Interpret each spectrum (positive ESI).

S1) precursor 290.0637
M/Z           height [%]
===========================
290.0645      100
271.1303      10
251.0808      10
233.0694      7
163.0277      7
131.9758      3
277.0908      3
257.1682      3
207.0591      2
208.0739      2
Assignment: Composition C12H13NNaO6+; not identified further. This ion alone may not settle the call. Eluted at 2.9 min.

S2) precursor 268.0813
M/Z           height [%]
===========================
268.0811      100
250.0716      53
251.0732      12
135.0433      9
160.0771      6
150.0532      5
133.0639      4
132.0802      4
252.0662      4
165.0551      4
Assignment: Tentative composition C12H14NO6+. Eluted at 3.1 min.

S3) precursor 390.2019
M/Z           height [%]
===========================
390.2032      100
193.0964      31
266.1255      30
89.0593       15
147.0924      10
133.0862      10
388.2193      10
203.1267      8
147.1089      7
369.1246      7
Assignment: By mass alone: 133.0862 C6H13O3+, 89.0593 C4H9O2+. Formula candidates: C20H28N3O5+, score 0.23. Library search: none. Eluted at 3.1 min.

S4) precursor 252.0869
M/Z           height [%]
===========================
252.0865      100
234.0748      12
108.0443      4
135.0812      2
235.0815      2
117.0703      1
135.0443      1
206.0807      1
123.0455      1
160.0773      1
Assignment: Likely formula C12H13NO5 ([M+H]+, ion C12H14NO5+). (p = 0.70). Eluted at 3.1 min.
Assigned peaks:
  252.0865 C12H14NO5+ (precursor)
  234.0748 C12H12NO4+ (H2O lost)
  206.0807 C11H12NO3+ (CH2O2 lost)
  135.0812 C9H11O+
  135.0443 C8H7O2+
  117.0703 C9H9+
  108.0443 C6H6NO+

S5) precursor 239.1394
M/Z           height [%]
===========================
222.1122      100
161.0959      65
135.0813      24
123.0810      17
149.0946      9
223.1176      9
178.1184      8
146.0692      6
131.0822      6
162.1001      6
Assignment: [M+NH4]+ of C12H15NO3; best candidate, uncertain: Metaxalone, Cc1cc(C)cc(OCC2CN=C(O)O2)c1. This ion alone may not settle the call. (p = 0.51). Eluted at 4.1 min.
Assigned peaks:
  222.1122 C12H16NO3+ (NH3 lost)
  161.0959 C11H13O+ (CH6N2O2 lost)
  131.0822 C5H11N2O2+
  123.0810 C8H11O+

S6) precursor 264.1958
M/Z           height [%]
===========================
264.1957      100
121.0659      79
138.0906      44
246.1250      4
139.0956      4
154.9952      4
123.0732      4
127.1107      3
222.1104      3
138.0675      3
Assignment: Composition C16H26NO2+; not identified further. This scan alone may not settle the call. Eluted at 4.7 min.

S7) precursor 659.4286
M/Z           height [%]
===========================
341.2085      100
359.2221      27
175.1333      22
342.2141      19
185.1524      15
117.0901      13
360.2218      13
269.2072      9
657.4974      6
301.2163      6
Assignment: Tentative composition C40H60NaO6+. (p = 0.77). Eluted at 5.3 min.
Assigned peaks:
  359.2221 C22H31O4+
  341.2085 C20H30NaO3+
  301.2163 C20H29O2+
  185.1524 C11H21O2+
  175.1333 C9H19O3+
  117.0901 C6H13O2+

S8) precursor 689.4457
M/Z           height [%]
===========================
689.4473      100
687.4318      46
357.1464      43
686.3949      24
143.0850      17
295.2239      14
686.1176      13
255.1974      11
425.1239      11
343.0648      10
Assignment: By mass alone: 143.0850 C11H11+. No confident formula. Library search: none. Eluted at 5.4 min.

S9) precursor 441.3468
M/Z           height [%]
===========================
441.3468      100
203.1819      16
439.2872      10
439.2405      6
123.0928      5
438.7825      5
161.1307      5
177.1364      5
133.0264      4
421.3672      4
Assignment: Tentative composition C28H45N2O2+. This scan alone may not settle the call. Eluted at 6.1 min.

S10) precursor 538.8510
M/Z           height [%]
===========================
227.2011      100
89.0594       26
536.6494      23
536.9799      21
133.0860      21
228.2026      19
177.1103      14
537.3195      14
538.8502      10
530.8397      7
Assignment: By mass alone: 133.0860 C6H13O3+, 89.0594 C4H9O2+. No confident formula. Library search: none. Eluted at 6.2 min.

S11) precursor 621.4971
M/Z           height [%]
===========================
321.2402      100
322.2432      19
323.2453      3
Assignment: Tentative composition C36H68NaO6+. The selected precursor is its M+2 isotope peak. (p = 0.62). Eluted at 6.6 min.

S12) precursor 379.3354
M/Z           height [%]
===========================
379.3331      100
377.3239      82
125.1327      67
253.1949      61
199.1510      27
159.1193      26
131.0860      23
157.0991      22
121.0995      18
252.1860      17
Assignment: Tentative composition C28H43+. This ion alone may not settle the call. Eluted at 9.2 min.

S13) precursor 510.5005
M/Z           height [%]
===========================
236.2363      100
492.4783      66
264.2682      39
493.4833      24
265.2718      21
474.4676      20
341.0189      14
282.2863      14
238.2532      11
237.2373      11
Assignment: No confident formula. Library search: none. Eluted at 9.4 min.

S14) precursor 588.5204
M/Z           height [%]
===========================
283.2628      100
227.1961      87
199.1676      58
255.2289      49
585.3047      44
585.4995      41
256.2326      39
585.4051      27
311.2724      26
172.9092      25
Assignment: Tentative composition C34H70NO6+. This scan alone may not settle the call. Eluted at 10.3 min.

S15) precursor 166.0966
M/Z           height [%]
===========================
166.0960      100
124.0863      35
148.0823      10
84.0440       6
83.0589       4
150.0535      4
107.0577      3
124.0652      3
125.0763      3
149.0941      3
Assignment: Neutral losses: C2H2O to 124.0863. By mass alone: 124.0863 C6H10N3+, 84.0440 C4H6NO+. No confident formula. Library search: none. Eluted at 10.5 min.

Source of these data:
Source: Homo sapiens
Mass spectrometer: maXis
Study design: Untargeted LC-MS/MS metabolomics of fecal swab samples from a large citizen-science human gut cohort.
Clinical group: healthy
Material: feces
Extract: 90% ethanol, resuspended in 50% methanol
Dataset: AmericanGut3K dataset
Keywords: Fecal
Accession: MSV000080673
